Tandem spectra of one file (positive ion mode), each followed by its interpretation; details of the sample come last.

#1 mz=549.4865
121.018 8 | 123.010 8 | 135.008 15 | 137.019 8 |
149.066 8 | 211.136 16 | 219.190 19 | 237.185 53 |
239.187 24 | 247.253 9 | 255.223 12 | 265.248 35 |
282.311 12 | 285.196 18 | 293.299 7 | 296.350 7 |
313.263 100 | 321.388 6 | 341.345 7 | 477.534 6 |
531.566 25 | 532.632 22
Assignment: Ion formula probably C35H65O4+. This scan alone may not settle the call. Much of the strong signal is not assigned to this ion. It comes off at 70.7 min.

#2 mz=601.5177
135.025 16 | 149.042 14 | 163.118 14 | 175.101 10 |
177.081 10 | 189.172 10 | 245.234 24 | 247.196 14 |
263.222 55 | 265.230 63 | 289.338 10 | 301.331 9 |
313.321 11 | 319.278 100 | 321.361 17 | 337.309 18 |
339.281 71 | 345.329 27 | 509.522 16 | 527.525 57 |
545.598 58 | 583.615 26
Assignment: Ion formula probably C39H69O4+. This scan alone may not settle the call. Much of the strong signal is not assigned to this ion. It comes off at 70.7 min.

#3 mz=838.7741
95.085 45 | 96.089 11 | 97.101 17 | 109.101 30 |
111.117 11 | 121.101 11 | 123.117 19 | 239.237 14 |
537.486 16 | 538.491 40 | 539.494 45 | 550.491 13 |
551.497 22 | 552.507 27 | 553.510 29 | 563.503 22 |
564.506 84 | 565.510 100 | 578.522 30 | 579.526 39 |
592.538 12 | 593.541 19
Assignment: Ion formula probably C52H102NO6+. The selected precursor is its M+2 isotope peak. It comes off at 70.8 min.

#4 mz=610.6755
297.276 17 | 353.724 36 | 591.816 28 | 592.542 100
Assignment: Reads as inorganic or metal-containing ion. It comes off at 70.9 min.

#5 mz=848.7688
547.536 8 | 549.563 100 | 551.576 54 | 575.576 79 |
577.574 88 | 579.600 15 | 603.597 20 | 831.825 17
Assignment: Ion formula probably C53H102NO6+. It comes off at 70.9 min.

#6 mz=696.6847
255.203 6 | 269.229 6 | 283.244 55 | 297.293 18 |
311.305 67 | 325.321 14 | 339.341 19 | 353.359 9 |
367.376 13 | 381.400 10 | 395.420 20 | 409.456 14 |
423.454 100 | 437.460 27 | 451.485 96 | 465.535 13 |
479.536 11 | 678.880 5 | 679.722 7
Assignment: Ion formula probably C44H90NO4+. It comes off at 71.0 min.

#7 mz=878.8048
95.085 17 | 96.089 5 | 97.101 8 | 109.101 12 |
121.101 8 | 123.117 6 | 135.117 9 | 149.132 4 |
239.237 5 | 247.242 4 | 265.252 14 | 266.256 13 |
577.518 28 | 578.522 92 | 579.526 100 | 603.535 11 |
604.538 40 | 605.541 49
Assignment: Small ions: 135.117 C10H15+, 123.117 C9H15+, 121.101 C9H13+, 109.101 C8H13+, 97.101 C7H13+, 95.085 C7H11+. No formula scored well. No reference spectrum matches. It comes off at 71.2 min.

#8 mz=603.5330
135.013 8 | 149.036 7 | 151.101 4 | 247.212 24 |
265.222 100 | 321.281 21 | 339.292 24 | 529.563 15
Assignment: Composition C39H71O4+; not identified further. This scan alone may not settle the call. Much of the strong signal is not assigned to this ion. It comes off at 71.2 min.

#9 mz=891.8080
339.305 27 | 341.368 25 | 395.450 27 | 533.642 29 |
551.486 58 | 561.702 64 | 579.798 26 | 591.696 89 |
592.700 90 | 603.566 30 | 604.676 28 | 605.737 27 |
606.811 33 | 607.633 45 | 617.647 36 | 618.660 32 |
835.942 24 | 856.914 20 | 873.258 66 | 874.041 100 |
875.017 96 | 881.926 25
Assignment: Ion formula probably C55H107N2O6+. This ion alone may not settle the call. It comes off at 71.2 min.

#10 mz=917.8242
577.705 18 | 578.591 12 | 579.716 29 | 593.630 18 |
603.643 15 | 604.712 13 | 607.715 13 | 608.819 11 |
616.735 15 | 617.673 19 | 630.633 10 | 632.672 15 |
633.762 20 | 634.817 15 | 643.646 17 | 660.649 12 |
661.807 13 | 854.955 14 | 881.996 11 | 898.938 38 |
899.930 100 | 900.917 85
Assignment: Ion formula probably C57H109N2O6+. This scan alone may not settle the call. It comes off at 71.2 min.

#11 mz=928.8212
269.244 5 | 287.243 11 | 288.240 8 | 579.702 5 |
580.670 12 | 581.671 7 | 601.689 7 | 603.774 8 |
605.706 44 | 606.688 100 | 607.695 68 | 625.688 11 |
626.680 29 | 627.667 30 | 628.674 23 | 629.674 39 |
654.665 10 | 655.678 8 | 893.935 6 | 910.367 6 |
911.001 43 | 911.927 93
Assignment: Composition C59H108NO6+; not identified further. The selected precursor is its M+2 isotope peak. It comes off at 71.2 min.

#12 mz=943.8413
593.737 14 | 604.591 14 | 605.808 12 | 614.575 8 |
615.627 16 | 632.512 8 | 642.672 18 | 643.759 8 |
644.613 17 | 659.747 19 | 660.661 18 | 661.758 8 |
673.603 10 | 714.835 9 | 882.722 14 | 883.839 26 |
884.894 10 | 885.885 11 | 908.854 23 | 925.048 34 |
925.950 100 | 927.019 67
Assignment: Ion formula probably C59H111N2O6+. This ion alone may not settle the call. It comes off at 71.3 min.

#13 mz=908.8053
311.251 5 | 563.601 100 | 603.609 6 <C41H79O2+> | 609.595 15 <C43H77O+> |
623.622 9 | 624.721 5 | 625.607 58 | 626.614 21 |
627.694 7 | 649.656 5 | 651.610 31 <C45H79O2+> | 891.826 44
Assignment: Ion formula probably C59H106NO5+. This ion alone may not settle the call. It comes off at 71.4 min.

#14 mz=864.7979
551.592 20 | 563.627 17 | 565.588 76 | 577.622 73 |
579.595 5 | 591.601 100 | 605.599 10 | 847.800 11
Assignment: Ion formula probably C54H106NO6+. This scan alone may not settle the call. It comes off at 71.4 min.

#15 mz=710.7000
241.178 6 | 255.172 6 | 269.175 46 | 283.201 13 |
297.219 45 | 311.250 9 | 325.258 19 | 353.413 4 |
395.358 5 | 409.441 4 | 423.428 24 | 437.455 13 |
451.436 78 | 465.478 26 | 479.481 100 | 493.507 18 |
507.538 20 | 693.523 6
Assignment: Ion formula probably C45H92NO4+. This scan alone may not settle the call. It comes off at 71.5 min.

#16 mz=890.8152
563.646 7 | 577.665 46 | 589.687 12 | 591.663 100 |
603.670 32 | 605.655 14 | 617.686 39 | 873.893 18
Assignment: Composition C56H108NO6+; not identified further. This scan alone may not settle the call. It comes off at 71.5 min.

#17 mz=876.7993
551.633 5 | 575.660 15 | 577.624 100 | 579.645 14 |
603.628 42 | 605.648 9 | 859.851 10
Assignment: Composition C55H106NO6+; not identified further. This scan alone may not settle the call. It comes off at 71.5 min.

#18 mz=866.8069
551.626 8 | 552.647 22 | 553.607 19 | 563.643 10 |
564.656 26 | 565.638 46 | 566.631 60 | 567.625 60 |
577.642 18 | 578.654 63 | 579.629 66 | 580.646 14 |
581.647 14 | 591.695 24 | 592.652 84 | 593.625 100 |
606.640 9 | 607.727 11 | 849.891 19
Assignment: Ion formula probably C54H106NO6+. The selected precursor is its M+2 isotope peak. It comes off at 71.5 min.

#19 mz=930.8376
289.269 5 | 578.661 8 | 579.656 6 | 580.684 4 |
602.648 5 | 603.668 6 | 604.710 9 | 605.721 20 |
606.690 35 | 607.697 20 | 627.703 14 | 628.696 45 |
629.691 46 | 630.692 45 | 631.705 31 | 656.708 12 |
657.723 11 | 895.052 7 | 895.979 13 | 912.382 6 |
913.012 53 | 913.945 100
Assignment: Composition C59H110NO6+; not identified further. The selected precursor is its M+2 isotope peak. It comes off at 71.6 min.

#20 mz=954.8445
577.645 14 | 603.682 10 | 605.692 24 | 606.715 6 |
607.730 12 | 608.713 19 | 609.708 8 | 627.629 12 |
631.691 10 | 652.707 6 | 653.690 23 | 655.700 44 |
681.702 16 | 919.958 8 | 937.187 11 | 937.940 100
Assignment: Ion formula probably C61H112NO6+. It comes off at 71.6 min.

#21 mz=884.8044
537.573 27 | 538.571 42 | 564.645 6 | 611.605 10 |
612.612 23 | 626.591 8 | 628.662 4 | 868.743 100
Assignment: Ion formula probably C57H106NO5+. This ion alone may not settle the call. It comes off at 71.6 min.

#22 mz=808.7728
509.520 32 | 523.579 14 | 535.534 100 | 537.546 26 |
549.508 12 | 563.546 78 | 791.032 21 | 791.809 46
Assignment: Ion formula probably C51H102NO5+. It comes off at 71.6 min.

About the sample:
Species: Homo sapiens
Mass spectrometer: LTQ Orbitrap Velos
Study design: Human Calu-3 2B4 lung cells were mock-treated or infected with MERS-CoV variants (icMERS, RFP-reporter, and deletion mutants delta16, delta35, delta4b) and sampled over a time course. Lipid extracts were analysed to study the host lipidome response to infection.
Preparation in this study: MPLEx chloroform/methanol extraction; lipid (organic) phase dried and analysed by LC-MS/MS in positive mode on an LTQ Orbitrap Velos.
Sample: time: 18 hours; method: lipidomics, positive mode; material: Calu-3 2B4 cells; treatment: MERS-CoV delta4b mutant infection
Title: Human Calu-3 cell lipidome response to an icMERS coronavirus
